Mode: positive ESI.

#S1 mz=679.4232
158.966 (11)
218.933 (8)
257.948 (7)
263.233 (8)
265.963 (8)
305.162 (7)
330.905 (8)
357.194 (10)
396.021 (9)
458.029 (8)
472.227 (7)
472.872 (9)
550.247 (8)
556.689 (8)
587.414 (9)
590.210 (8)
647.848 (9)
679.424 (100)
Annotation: Ion formula C32H64NaO13+; adduct and structure open. This ion alone may not settle the call. It comes off at 4.3 min.

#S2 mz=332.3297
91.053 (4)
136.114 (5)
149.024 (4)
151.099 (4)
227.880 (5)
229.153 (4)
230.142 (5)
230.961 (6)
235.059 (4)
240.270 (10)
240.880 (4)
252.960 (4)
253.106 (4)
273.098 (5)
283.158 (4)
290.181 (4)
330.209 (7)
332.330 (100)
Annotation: Tentatively Benzyl-dimethyl-tetradecylammonium, CCCCCCCCCCCCCC[N+](C)(C)Cc1ccccc1 or a related isomer (C23H42N, [M]+). It comes off at 5.7 min.

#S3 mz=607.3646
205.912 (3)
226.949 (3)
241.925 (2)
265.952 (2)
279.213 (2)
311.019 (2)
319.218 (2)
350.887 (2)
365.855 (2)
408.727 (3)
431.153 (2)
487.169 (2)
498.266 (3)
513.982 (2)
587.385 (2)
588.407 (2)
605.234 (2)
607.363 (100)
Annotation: Best ion formula, uncertain: C28H56NaO12+. This ion alone may not settle the call. It comes off at 3.4 min.

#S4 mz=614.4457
93.047 (4)
133.083 (7)
177.110 (6) <C8H17O4+>
227.200 (100) <C14H27O2+>
228.203 (19)
229.207 (3)
266.304 (3)
271.226 (3)
359.282 (7)
397.243 (3)
403.321 (4)
419.232 (5)
506.475 (3)
597.417 (21) <C30H61O11+ loss of NH3>
598.421 (16) <C29H60NO11+ loss of CH4>
600.154 (2)
612.471 (3)
614.447 (44) <precursor>
Annotation: Tentatively CCCCCCCCCCCC(=O)OCCOCCOCCOCCOCCOCCOCCOCCOCCO or a related isomer (C30H60O11, [M+NH4]+). It comes off at 5.9 min.
Ranked candidates for C30H60O11 [M+NH4]+: CCCCCCCCCCCC(=O)OCCOCCOCCOCCOCCOCCOCCOCCOCCO: 66% | other: 34%

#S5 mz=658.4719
227.201 (100) <C14H27O2+>
227.290 (5)
228.206 (23)
267.126 (5)
319.043 (5)
353.210 (8) <C23H29O3+>
404.313 (5)
441.258 (5)
449.005 (5)
460.298 (5)
463.243 (8)
484.196 (6)
556.224 (6)
583.227 (7)
641.448 (22) <C32H65O12+ loss of NH3>
644.448 (5)
655.260 (5)
658.474 (79) <precursor>
Annotation: Tentatively CCCCCCCCCCCC(=O)OCCOCCOCCOCCOCCOCCOCCOCCOCCOCCO or a related isomer (C32H64O12, [M+NH4]+). A better scan would help confirm this. It comes off at 5.9 min.
Ranked candidates for C32H64O12 [M+NH4]+: CCCCCCCCCCCC(=O)OCCOCCOCCOCCOCCOCCOCCOCCOCCOCCO: 56% | other: 44%

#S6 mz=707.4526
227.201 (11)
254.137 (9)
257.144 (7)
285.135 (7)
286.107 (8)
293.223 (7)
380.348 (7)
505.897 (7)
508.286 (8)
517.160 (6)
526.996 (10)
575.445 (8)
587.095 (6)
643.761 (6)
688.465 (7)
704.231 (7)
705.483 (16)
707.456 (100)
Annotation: Best ion formula, uncertain: C34H68NaO13+. This ion alone may not settle the call. It comes off at 5.9 min.

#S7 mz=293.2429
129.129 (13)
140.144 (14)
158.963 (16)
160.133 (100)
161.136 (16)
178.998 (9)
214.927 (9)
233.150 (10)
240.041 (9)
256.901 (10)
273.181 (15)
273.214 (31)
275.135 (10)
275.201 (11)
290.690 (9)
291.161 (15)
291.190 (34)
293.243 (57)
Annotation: [M+H]+ of C14H32N2O4; best candidate, uncertain: Edetol, CC(O)CN(CCN(CC(C)O)CC(C)O)CC(C)O. It comes off at 3.7 min.

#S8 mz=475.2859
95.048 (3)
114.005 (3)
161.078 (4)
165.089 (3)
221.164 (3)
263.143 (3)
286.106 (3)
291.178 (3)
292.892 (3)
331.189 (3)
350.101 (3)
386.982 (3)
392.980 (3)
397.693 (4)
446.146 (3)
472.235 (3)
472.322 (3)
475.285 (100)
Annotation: Best ion formula, uncertain: C22H44NaO9+. This ion alone may not settle the call. It comes off at 3.4 min.

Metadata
Species: Cyanobacteria
Acquired on: maXis
Preparation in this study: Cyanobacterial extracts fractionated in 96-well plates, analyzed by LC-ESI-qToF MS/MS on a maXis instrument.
Method: LC-ESI-qToF MS/MS, maXis
Title: Cyanobacteria
